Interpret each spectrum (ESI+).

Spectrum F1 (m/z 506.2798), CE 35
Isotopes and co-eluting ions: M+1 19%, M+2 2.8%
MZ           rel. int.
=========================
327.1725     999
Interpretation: Tentative formulas, best first: C33H36N3O2+ (70% of fragment height). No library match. Retention 33.8 min.

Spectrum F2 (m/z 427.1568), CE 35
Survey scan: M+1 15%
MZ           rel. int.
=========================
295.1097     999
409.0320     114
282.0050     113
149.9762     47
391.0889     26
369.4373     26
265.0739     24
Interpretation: No formula scored well. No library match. Retention 36.2 min.

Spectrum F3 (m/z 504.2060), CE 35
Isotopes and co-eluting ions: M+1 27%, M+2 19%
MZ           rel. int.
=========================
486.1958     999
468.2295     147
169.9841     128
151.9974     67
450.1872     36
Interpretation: Mass differences fit H2O to 486.1958, HCl to 468.2295. No formula scored well. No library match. Retention 31.8 min.

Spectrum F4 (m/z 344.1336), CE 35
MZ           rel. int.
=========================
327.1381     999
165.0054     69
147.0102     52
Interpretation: Ion formula C15H22NO8+; adduct and structure open. This scan alone may not settle the call. Much of the strong signal is not assigned to this ion. The spectrum may be mixed. Retention 36.7 min.

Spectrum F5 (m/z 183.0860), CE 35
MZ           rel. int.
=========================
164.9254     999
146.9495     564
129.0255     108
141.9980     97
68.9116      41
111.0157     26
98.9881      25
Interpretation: Best ion formula, uncertain: C6H15O6+. This scan alone may not settle the call. Much of the strong signal is not assigned to this ion. The spectrum may be mixed. Retention 31.6 min.

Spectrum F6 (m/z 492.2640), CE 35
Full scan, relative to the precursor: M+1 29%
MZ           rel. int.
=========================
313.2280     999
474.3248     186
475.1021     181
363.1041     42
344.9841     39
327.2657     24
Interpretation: Tentative formulas, best first: C32H34N3O2+ (39% of fragment height). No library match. Retention 31.7 min.

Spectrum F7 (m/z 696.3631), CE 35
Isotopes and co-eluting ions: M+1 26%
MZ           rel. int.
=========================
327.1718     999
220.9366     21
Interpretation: Tentative formulas, best first: C32H60NO11P2+ (85% of fragment height). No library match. Retention 32.0 min.

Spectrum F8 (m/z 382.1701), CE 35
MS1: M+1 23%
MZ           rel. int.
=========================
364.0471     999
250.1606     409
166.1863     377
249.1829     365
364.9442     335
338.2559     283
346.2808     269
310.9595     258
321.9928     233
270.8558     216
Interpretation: No formula scored well. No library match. Retention 36.0 min.

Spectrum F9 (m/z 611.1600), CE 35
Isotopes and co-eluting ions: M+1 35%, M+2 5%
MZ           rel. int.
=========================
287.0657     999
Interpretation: Ion formula C27H31O16+; adduct and structure open. This scan alone may not settle the call. Much of the strong signal is not assigned to this ion. Retention 33.0 min.

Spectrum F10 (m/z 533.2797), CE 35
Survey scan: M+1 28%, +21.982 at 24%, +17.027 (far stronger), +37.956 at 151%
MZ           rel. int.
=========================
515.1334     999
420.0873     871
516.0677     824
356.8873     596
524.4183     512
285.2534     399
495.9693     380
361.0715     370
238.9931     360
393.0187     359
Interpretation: Best ion formula, uncertain: C22H45O14+. This ion alone may not settle the call. Much of the strong signal is not assigned to this ion. Retention 35.3 min.

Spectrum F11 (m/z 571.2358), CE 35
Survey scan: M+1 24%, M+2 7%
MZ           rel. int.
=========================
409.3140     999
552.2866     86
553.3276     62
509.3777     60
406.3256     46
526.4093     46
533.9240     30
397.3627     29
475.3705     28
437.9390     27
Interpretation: Ion formula C22H44KO14+; adduct and structure open. This ion alone may not settle the call. Much of the strong signal is not assigned to this ion. Retention 35.3 min.

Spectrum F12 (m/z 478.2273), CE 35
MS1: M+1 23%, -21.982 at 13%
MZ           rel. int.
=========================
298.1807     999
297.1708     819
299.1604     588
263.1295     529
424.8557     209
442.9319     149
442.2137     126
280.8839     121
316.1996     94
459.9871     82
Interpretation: No formula scored well. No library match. Retention 36.7 min.

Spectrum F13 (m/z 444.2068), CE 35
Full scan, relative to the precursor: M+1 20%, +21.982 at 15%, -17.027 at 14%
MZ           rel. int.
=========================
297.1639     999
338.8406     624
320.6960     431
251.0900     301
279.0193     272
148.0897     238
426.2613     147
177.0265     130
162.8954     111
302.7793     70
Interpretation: Ion formula C17H34NO12+; adduct and structure open. This scan alone may not settle the call. Much of the strong signal is not assigned to this ion. Retention 36.0 min.

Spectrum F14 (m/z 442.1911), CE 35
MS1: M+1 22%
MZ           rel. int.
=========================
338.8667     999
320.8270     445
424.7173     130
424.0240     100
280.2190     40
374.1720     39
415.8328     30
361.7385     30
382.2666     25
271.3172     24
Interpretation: Ion formula C17H32NO12+; adduct and structure open. This scan alone may not settle the call. Much of the strong signal is not assigned to this ion. Retention 33.8 min.

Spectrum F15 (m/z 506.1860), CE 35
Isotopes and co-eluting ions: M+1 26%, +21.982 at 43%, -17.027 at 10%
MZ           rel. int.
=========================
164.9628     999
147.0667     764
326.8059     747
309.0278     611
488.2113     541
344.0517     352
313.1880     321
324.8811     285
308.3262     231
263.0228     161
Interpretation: Ion formula C21H32NO13+; adduct and structure open. This scan alone may not settle the call. Much of the strong signal is not assigned to this ion. Retention 31.6 min.

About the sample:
Listed for the study as a whole: Petroselinum crispum, blank sample
Mass spectrometer: LTQ-FT (Thermo Fisher Scientific)
Sample metadata: organism: Petroselinum crispum; treatment: greenhouse grown, 34S labeled; cultivar: Paramount; tissue: shoot
Study: LC-MS analysis of parsley
